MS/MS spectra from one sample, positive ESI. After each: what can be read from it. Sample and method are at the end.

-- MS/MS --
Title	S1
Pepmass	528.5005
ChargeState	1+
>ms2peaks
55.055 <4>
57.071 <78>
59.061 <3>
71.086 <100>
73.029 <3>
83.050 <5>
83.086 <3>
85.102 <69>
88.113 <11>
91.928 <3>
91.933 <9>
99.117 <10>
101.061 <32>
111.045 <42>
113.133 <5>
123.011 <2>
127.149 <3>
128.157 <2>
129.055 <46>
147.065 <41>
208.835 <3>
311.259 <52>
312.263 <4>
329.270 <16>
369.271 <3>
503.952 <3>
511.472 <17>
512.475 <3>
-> Ion C32H66NO4+, likely [M+NH4]+ of C32H62O4; structure open. Class: Fatty Acyls. Estimated probability 0.87. Elutes at 2 s.
Structure candidates for C32H62O4 [M+NH4]+, most likely first: bis(11-methyldodecyl) hexanedioate, CC(C)CCCCCCCCCCOC(=O)CCCCC(=O)OCCCCCCCCCCC(C)C, p=0.16; ditridecyl hexanedioate, CCCCCCCCCCCCCOC(=O)CCCCC(=O)OCCCCCCCCCCCCC, p=0.12; none of these, p=0.72
Peak formulas, by exact mass: 55.055 C4H7+; 57.071 C4H9+; 71.086 C5H11+; 83.050 C5H7O+; 85.102 C6H13+; 99.117 C7H15+; 101.061 C5H9O2+; 111.045 C6H7O2+; 113.133 C8H17+; 129.055 C6H9O3+; 147.065 C6H11O4+; 329.270 C19H37O4+ (loss of C13H29N); 511.472 C32H63O4+ (loss of NH3)

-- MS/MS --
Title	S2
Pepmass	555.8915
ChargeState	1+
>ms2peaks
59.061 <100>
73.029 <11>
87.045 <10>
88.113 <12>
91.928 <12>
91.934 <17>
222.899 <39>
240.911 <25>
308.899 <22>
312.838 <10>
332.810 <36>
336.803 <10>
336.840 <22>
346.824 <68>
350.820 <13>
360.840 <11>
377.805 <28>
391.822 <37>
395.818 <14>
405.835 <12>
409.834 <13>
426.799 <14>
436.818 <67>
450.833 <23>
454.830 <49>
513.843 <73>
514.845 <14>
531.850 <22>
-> Likely inorganic or metal-containing ion. Estimated probability 0.80. Elutes at 62 s.

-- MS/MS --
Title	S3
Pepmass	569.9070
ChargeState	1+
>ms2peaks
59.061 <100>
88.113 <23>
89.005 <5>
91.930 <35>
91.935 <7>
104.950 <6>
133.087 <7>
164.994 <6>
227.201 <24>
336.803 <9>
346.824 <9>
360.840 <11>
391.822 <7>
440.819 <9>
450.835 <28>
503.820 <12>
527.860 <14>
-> By mass alone: 88.113 C5H14N+, 59.061 C2H7N2+. No confident formula. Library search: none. Elutes at 62 s.

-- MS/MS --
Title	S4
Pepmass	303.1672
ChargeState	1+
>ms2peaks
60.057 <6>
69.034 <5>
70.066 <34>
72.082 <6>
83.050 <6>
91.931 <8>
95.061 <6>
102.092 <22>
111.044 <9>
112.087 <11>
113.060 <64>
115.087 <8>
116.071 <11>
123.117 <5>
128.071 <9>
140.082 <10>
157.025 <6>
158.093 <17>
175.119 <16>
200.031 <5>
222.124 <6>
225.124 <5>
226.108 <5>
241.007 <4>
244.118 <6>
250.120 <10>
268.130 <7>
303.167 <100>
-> Ion C12H23N4O5+, likely [M+H]+ of C12H22N4O5; structure open. Class: Carboxylic acids and derivatives. Estimated probability 0.85. Elutes at 96 s.
Peak formulas, by exact mass: 69.034 C4H5O+; 70.066 C4H8N+; 72.082 C4H10N+; 83.050 C5H7O+; 95.061 C5H7N2+; 102.092 C5H12NO+; 111.044 C6H7O2+ (loss of C6H16N4O3); 112.087 C5H10N3+ (loss of C7H13NO5); 113.060 C6H9O2+ (loss of C6H14N4O3); 115.087 C5H11N2O+ (loss of C7H12N2O4); 116.071 C5H10NO2+ (loss of C7H13N3O3); 123.117 C9H15+ (loss of C3H8N4O5); 128.071 C6H10NO2+ (loss of C6H13N3O3); 140.082 C6H10N3O+ (loss of C6H13NO4); 157.025 C5H5N2O4+ (loss of C7H18N2O); 158.093 C6H12N3O2+ (loss of C6H11NO3); 175.119 C6H15N4O2+ (loss of C6H8O3); 222.124 C11H16N3O2+ (loss of CH7NO3); 225.124 C11H17N2O3+ (loss of CH6N2O2); 226.108 C11H16NO4+ (loss of CH7N3O); 250.120 C12H16N3O3+ (loss of 2 H2O + NH3); 268.130 C12H18N3O4+ (loss of H2O + NH3); 303.167 C12H23N4O5+ (precursor)

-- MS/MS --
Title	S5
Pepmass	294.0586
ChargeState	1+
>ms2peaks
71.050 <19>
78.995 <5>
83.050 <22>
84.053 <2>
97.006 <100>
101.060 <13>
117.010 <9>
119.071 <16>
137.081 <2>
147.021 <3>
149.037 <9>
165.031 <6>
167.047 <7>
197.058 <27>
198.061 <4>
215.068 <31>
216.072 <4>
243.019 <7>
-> Tentative composition C7H19O8P2+. The selected precursor is its M+1 isotope peak. Estimated probability 0.62. Elutes at 105 s.

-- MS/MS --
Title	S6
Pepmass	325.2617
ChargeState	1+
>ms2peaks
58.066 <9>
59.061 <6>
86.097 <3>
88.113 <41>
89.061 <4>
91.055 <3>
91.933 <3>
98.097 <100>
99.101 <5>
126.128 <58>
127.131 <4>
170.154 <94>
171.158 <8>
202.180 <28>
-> By mass alone: 126.128 C8H16N+, 98.097 C6H12N+, 88.113 C5H14N+, 59.061 C2H7N2+, 58.066 C3H8N+. No confident formula. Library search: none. Elutes at 107 s.

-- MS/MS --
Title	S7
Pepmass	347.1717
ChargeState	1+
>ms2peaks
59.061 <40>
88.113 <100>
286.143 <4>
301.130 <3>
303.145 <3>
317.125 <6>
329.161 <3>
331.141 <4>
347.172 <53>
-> Tentative formulas, best first: C17H23N4O4+ 0.60. The first would be C17H22N4O4 as [M+H]+. Under C17H23N4O4+: fragment formulas: 317.125 C15H17N4O4+, 88.113 C5H14N+, 59.061 C2H7N2+. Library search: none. Elutes at 107 s.

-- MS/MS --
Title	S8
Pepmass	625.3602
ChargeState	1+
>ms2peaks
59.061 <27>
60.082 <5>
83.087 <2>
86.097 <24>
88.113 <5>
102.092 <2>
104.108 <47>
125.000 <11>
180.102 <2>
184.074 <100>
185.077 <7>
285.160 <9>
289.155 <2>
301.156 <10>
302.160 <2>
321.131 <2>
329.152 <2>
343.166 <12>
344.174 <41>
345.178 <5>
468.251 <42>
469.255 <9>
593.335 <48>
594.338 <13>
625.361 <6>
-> Neutral losses: CH4O to 593.335. By mass alone: 104.108 C5H14NO+, 88.113 C5H14N+, 86.097 C5H12N+, 59.061 C2H7N2+. Often a marker: 104.108 (choline); isomers are possible. No confident formula. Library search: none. Elutes at 113 s.

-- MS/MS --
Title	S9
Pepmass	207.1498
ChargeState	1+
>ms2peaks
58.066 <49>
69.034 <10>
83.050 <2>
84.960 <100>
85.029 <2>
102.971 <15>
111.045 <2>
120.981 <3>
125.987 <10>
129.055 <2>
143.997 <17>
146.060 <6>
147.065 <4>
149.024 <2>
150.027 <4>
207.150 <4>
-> Ion C12H19N2O+, likely [M+H]+ of C12H18N2O; structure open. Some main peaks are unassigned, so the spectrum may be mixed. Elutes at 114 s.

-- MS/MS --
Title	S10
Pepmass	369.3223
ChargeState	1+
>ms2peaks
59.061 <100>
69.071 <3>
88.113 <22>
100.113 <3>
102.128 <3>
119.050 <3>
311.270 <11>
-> Tentative formulas, best first: C20H41N4O2+ 0.56. The first would be C20H40N4O2 as [M+H]+. Under C20H41N4O2+: fragment formulas: 311.270 C18H35N2O2+, 88.113 C5H14N+, 59.061 C2H7N2+. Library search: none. Elutes at 116 s.

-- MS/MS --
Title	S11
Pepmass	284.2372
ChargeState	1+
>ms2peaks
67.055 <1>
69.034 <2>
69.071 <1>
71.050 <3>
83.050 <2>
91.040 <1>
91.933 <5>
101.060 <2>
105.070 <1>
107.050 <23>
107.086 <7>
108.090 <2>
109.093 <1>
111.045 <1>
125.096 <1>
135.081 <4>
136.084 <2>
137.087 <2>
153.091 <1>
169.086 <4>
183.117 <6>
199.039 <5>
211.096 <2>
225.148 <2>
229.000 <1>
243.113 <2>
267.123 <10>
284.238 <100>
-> By mass alone: 107.086 C8H11+, 105.070 C8H9+, 83.050 C5H7O+, 71.050 C4H7O+, 69.034 C4H5O+, 67.055 C5H7+. No confident formula. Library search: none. Elutes at 126 s.

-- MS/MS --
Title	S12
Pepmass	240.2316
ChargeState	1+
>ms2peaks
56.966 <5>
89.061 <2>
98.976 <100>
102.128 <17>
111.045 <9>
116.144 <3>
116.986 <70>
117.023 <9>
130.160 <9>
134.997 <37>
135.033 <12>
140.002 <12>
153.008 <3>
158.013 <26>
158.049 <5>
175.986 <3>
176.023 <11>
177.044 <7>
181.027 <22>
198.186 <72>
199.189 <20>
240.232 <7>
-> Tentative composition C15H30NO+. Some main peaks are unassigned, so the spectrum may be mixed. Elutes at 134 s.

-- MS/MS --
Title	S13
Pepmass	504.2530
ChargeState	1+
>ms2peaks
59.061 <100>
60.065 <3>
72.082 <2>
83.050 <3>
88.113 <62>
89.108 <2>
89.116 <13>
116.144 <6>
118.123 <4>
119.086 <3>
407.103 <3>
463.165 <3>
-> By mass alone: 116.144 C7H18N+, 88.113 C5H14N+, 59.061 C2H7N2+. No confident formula. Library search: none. Elutes at 136 s.

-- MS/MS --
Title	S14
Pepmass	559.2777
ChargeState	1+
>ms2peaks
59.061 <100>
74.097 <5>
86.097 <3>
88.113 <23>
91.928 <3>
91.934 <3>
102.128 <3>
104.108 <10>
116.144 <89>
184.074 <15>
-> By mass alone: 116.144 C7H18N+, 104.108 C5H14NO+, 88.113 C5H14N+, 59.061 C2H7N2+. No confident formula. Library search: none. Elutes at 139 s.

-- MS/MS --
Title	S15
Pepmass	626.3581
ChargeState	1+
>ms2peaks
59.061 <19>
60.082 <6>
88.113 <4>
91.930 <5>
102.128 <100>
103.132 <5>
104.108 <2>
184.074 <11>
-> By mass alone: 102.128 C6H16N+, 60.082 C3H10N+, 59.061 C2H7N2+. No confident formula. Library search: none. Elutes at 146 s.

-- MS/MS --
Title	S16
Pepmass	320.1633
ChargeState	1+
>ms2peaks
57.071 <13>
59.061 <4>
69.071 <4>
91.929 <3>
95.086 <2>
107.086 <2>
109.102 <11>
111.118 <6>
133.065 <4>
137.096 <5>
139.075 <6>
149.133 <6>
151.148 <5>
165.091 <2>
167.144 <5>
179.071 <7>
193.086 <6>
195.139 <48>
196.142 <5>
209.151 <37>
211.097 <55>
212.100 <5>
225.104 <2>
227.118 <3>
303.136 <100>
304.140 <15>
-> Tentative composition C13H26N3O4S+. This spectrum alone may not be enough to confirm it. Estimated probability 0.57. Elutes at 156 s.
Peak formulas, by exact mass: 57.071 C4H9+; 59.061 C2H7N2+; 109.102 C8H13+; 111.118 C8H15+; 137.096 C9H13O+ (loss of C4H13N3O3S); 149.133 C11H17+ (loss of C2H9N3O4S); 151.148 C11H19+ (loss of C2H7N3O4S); 167.144 C11H19O+ (loss of C2H7N3O3S); 179.071 C10H11O3+ (loss of C3H15N3OS); 193.086 C11H13O3+ (loss of C2H13N3OS); 195.139 C12H19O2+ (loss of CH7N3O2S); 209.151 C8H21N2O4+ (loss of C5H5NS); 211.097 C11H15O4+ (loss of C2H11N3S)

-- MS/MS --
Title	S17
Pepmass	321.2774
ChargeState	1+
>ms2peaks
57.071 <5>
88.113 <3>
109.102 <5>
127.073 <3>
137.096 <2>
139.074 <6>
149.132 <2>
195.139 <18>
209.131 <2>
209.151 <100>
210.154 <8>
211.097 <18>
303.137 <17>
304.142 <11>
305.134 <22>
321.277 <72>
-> By mass alone: 109.102 C8H13+, 57.071 C4H9+. No confident formula. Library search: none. Elutes at 157 s.

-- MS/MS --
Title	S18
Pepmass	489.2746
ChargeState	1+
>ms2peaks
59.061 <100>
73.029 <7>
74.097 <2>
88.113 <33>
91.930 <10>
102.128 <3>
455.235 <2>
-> By mass alone: 88.113 C5H14N+, 73.029 C3H5O2+, 59.061 C2H7N2+. Tentative formulas, best first: C30H37N2O4+ 0.16. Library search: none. Elutes at 158 s.

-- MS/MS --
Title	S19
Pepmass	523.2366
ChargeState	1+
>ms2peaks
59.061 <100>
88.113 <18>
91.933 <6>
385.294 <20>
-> By mass alone: 88.113 C5H14N+, 59.061 C2H7N2+. No confident formula. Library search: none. Elutes at 160 s.

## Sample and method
Source: Homo sapiens
Mass spectrometer: Q-Exactive
Preparation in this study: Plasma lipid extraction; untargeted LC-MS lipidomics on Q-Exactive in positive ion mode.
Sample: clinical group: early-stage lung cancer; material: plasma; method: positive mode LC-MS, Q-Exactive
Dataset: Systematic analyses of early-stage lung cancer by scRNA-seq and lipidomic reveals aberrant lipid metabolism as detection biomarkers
